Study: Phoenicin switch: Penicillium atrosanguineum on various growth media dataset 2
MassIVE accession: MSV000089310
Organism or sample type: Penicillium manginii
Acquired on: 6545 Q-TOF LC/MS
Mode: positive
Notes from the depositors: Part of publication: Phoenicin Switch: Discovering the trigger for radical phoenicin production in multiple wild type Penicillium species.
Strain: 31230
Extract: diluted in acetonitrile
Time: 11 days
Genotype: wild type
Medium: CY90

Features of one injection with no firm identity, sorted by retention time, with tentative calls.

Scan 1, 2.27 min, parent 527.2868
72.0803; 239 (C4H10N+) | 120.0805; 179 (C8H10N+) | 171.1477; 42 (C9H19N2O+) | 182.0817; 43 (C9H12NO3+) | 219.1490; 292 (C13H19N2O+) | 247.1445; 501 | 248.1448; 33 (C18H18N+) | 281.1486; 724 (C14H21N2O4+) | 301.1894; 32 | 325.0742; 36 | 346.2122; 470 | 347.2119; 37 (C23H27N2O+) | 398.8280; 22 | 399.1178; 9 | 499.1659; 15 | 509.2760; 11 | 527.2853; 1000 (precursor)
[M+H]+ of C28H38N4O6; probably Bilaid B, CC(C)C(NC(=O)C(N)Cc1ccccc1)C(=O)NC(C(=O)NC(Cc1ccc(O)cc1)C(=O)O)C(C)C or a near isomer. Confidence 0.74.
Chance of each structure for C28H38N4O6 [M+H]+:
  Bilaid B, CC(C)C(NC(=O)C(N)Cc1ccccc1)C(=O)NC(C(=O)NC(Cc1ccc(O)cc1)C(=O)O)C(C)C 74%
  other 26%

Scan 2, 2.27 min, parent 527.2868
55.0531; 54 (C4H7+) | 72.0805; 1000 (C4H10N+) | 83.0145; 18 | 103.0551; 21 | 120.0808; 924 (C8H10N+) | 121.0862; 31 | 136.0746; 38 | 165.0536; 41 (C9H9O3+) | 171.1503; 43 (C9H19N2O+) | 182.0817; 45 (C9H12NO3+) | 217.0528; 16 | 219.1502; 137 (C13H19N2O+) | 242.1261; 17 | 259.0323; 12 | 269.0401; 16 | 325.0682; 17 | 351.0480; 15
Tentatively Val-Phe-Val-Tyr, CC(C)C(N)C(=O)NC(Cc1ccccc1)C(=O)NC(C(=O)NC(Cc1ccc(O)cc1)C(=O)O)C(C)C or a related isomer (C28H38N4O6, [M+H]+). Confidence 0.52.
Chance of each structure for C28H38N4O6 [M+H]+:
  Bilaid B, CC(C)C(NC(=O)C(N)Cc1ccccc1)C(=O)NC(C(=O)NC(Cc1ccc(O)cc1)C(=O)O)C(C)C 30%
  Val-Phe-Val-Tyr, CC(C)C(N)C(=O)NC(Cc1ccccc1)C(=O)NC(C(=O)NC(Cc1ccc(O)cc1)C(=O)O)C(C)C 10%
  other 60%

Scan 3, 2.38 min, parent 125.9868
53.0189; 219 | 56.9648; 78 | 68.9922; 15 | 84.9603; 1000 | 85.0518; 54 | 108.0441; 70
Likely calcium adduct ion: CaC3H4NO2+. Confidence 0.65.

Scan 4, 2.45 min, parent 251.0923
83.0503; 32 | 107.0477; 12 | 110.9711; 20 | 133.0669; 51 | 136.9312; 54 | 139.0394; 491 (C7H7O3+) | 163.0760; 42 (C10H11O2+) | 168.9488; 25 | 173.9944; 37 | 191.0720; 88 (C11H11O3+) | 193.0187; 22 | 205.0836; 13 | 233.0813; 914 (C13H13O4+) | 251.0909; 1000 (precursor)
Likely Citrinin, CC1=C2C(=COC(C)C2C)C(=O)C(C(=O)O)=C1O (C13H14O5, [M+H]+). Confidence 0.75.
Chance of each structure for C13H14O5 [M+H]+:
  Citrinin, CC1=C2C(=COC(C)C2C)C(=O)C(C(=O)O)=C1O 75%
  CC1=CC(=O)CC(Cc2cc(C)c(C(=O)O)o2)O1 4%
  other 21%

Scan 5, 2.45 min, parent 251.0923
77.0393; 88 (C6H5+) | 83.0501; 551 (C5H7O+) | 93.0330; 55 (C6H5O+) | 95.0492; 48 (C6H7O+) | 107.0835; 55 (C8H11+) | 115.0520; 100 (C9H7+) | 121.0296; 48 (C7H5O2+) | 132.0573; 90 | 133.0681; 48 | 136.9471; 95 | 139.0392; 588 (C7H7O3+) | 145.0645; 72 (C10H9O+) | 147.0813; 49 (C10H11O+) | 177.0549; 74 (C10H9O3+) | 191.0717; 71 (C11H11O3+) | 206.0944; 74 | 215.0719; 74 (C13H11O3+) | 233.0797; 1000 (C13H13O4+)
Likely Citrinin, CC1=C2C(=COC(C)C2C)C(=O)C(C(=O)O)=C1O (C13H14O5, [M+H]+). Confidence 0.72.
Chance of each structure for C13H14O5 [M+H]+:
  Citrinin, CC1=C2C(=COC(C)C2C)C(=O)C(C(=O)O)=C1O 72%
  CC1=CC(=O)CC(Cc2cc(C)c(C(=O)O)o2)O1 4%
  other 24%

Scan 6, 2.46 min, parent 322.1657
43.0184; 215 (C2H3O+) | 67.0538; 237 (C5H7+) | 93.0715; 172 (C7H9+) | 95.0862; 154 (C7H11+) | 122.0241; 262 (C6H4NO2+) | 123.0310; 628 | 124.0398; 655 (C6H6NO2+) | 136.0388; 540 (C7H6NO2+) | 148.0393; 286 (C8H6NO2+) | 150.0552; 1000 (C8H8NO2+) | 154.0503; 628 (C7H8NO3+) | 162.0560; 865 (C9H8NO2+) | 164.0702; 237 (C9H10NO2+) | 176.0709; 325 (C10H10NO2+) | 178.0856; 203 (C10H12NO2+) | 188.0692; 169 (C11H10NO2+) | 216.1022; 345 (C13H14NO2+) | 230.1169; 158 (C14H16NO2+)
Ion formula probably C17H24NO5+. A better scan would help confirm this. Confidence 0.74.

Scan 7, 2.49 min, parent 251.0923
139.0392; 158 (C7H7O3+) | 145.0479; 16 | 147.0822; 13 | 187.0750; 21 | 191.0670; 23 | 231.0668; 33 | 233.0815; 1000 (C13H13O4+) | 251.0925; 333 (precursor)
Likely Citrinin, CC1=C2C(=COC(C)C2C)C(=O)C(C(=O)O)=C1O (C13H14O5, [M+H]+). Confidence 0.75.
Chance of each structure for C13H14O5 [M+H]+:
  Citrinin, CC1=C2C(=COC(C)C2C)C(=O)C(C(=O)O)=C1O 75%
  CC1=CC(=O)CC(Cc2cc(C)c(C(=O)O)o2)O1 4%
  other 21%

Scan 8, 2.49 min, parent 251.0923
83.0501; 138 (C5H7O+) | 91.0552; 40 | 93.0315; 29 | 95.0829; 25 | 107.0478; 46 (C7H7O+) | 109.0999; 23 | 119.0869; 51 (C9H11+) | 123.0801; 19 | 130.0789; 19 | 135.0450; 20 | 137.0903; 23 | 139.0386; 210 (C7H7O3+) | 149.0944; 21 | 162.1052; 22 | 191.0707; 160 (C11H11O3+) | 195.0818; 17 | 205.0883; 159 | 233.0816; 1000 (C13H13O4+)
Likely Citrinin, CC1=C2C(=COC(C)C2C)C(=O)C(C(=O)O)=C1O (C13H14O5, [M+H]+). Confidence 0.74.
Chance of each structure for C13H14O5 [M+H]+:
  Citrinin, CC1=C2C(=COC(C)C2C)C(=O)C(C(=O)O)=C1O 74%
  CC1=CC(=O)CC(Cc2cc(C)c(C(=O)O)o2)O1 4%
  other 22%

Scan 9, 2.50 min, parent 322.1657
84.0429; 83 (C4H6NO+) | 107.0868; 101 (C8H11+) | 139.1114; 81 (C9H15O+) | 150.0561; 115 (C8H8NO2+) | 154.0494; 128 (C7H8NO3+) | 168.0648; 125 (C8H10NO3+) | 178.0860; 84 (C10H12NO2+) | 179.0927; 340 (C7H15O5+) | 188.0687; 95 (C11H10NO2+) | 205.0688; 155 | 246.1489; 103 (C15H20NO2+) | 255.1257; 182 | 260.0118; 276 | 276.1617; 132 (C16H22NO3+) | 286.1408; 97 (C17H20NO3+) | 290.0188; 220 | 304.1541; 187 (C17H22NO4+) | 322.1661; 1000 (precursor)
Ion formula probably C17H24NO5+. Confidence 0.57.

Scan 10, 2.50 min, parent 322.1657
81.0713; 530 (C6H9+) | 107.0856; 357 (C8H11+) | 122.0240; 650 (C6H4NO2+) | 123.0301; 1000 (C3H7O5+) | 124.0404; 782 (C6H6NO2+) | 137.0482; 350 | 148.0389; 517 (C8H6NO2+) | 149.0467; 471 | 150.0554; 758 (C8H8NO2+) | 153.0001; 496 | 154.0495; 926 (C7H8NO3+) | 162.0546; 976 (C9H8NO2+) | 176.0707; 715 (C10H10NO2+) | 178.0851; 388 (C10H12NO2+) | 197.9741; 337 | 202.0856; 627 (C12H12NO2+) | 227.9824; 393 | 240.1013; 402 (C15H14NO2+)
Ion formula probably C17H24NO5+. A better scan would help confirm this. Confidence 0.71.

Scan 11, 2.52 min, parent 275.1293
41.0377; 125 (C3H5+) | 43.0182; 181 (C2H3O+) | 53.0384; 175 (C4H5+) | 65.0386; 418 (C5H5+) | 67.0536; 109 (C5H7+) | 77.0389; 1000 (C6H5+) | 79.0550; 557 (C6H7+) | 83.0497; 392 (C5H7O+) | 91.0550; 610 (C7H7+) | 93.0699; 427 (C7H9+) | 95.0491; 219 (C6H7O+) | 105.0690; 226 (C8H9+) | 107.0495; 166 (C7H7O+) | 115.0548; 414 (C9H7+) | 124.0518; 128 | 128.0615; 125 | 145.0644; 121 (C10H9O+) | 153.0687; 172 (C12H9+)
Likely formula C16H18O4 ([M+H]+, ion C16H19O4+). Confidence 0.79.

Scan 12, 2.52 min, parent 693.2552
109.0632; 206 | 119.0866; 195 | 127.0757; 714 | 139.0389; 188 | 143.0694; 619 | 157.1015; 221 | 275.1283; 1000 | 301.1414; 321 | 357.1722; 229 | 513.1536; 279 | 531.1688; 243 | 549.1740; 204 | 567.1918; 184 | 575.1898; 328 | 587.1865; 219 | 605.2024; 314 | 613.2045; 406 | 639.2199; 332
Neutral losses: 3 H2O to 639.2199. Ranked ion formulas (unconfirmed): C30H45O18+ (96% of fragment height); C25H45N2O20+ (100% of fragment height).

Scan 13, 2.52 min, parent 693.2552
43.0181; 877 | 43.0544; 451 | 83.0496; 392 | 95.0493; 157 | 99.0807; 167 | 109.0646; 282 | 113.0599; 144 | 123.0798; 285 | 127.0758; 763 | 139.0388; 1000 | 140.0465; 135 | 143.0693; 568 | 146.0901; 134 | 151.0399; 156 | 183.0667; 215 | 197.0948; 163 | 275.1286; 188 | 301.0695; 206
Low-mass fragments fit 146.0901 C5H12N3O2+, 43.0544 C3H7+, 43.0181 C2H3O+. Ranked ion formulas (unconfirmed): C30H45O18+ (97% of fragment height); C37H41O13+ (97% of fragment height).

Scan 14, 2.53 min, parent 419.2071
43.0180; 23 (C2H3O+) | 113.0587; 22 (C6H9O2+) | 127.0762; 45 (C7H11O2+) | 139.0383; 61 (C7H7O3+) | 143.0696; 21 (C7H11O3+) | 143.0855; 22 (C11H11+) | 145.0853; 54 (C7H13O3+) | 219.1017; 77 (C13H15O3+) | 245.1174; 75 (C15H17O3+) | 261.1124; 348 (C15H17O4+) | 262.1180; 31 | 275.1291; 302 (C16H19O4+) | 283.1323; 25 (C18H19O3+) | 297.1489; 27 (C19H21O3+) | 301.1476; 25 | 313.1407; 23 (C19H21O4+) | 357.1691; 89 (C21H25O5+) | 419.2066; 1000 (precursor)
Likely formula C23H30O7 ([M+H]+, ion C23H31O7+). Confidence 0.75.
Chance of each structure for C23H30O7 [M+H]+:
  10Z-isocitreoviridinol, COc1cc(=O)oc(C=CC=CC=CC2(C)OC3(C)C(C)OC(C)(C2O)C3O)c1C 38%
  COc1cc(=O)oc(C=CC=CC=CC(C)(O)C2OC3(C)C(C)OC2(C)C3O)c1C 6%
  other 56%

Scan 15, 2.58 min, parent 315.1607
43.0183; 86 (C2H3O+) | 53.0386; 139 (C4H5+) | 67.0540; 79 (C5H7+) | 77.0394; 138 (C6H5+) | 79.0550; 396 (C6H7+) | 83.0498; 1000 (C5H7O+) | 91.0549; 508 (C7H7+) | 103.0552; 137 (C8H7+) | 105.0697; 160 (C8H9+) | 116.0629; 95 | 117.0701; 162 (C9H9+) | 128.0627; 129 | 129.0706; 108 (C10H9+) | 131.0859; 82 (C10H11+) | 142.0787; 77 | 165.0550; 84 (C9H9O3+) | 165.0702; 83 (C13H9+) | 179.0844; 104 (C14H11+)
Ion formula probably C19H23O4+. Possibly formed in the source. Confidence 0.50.
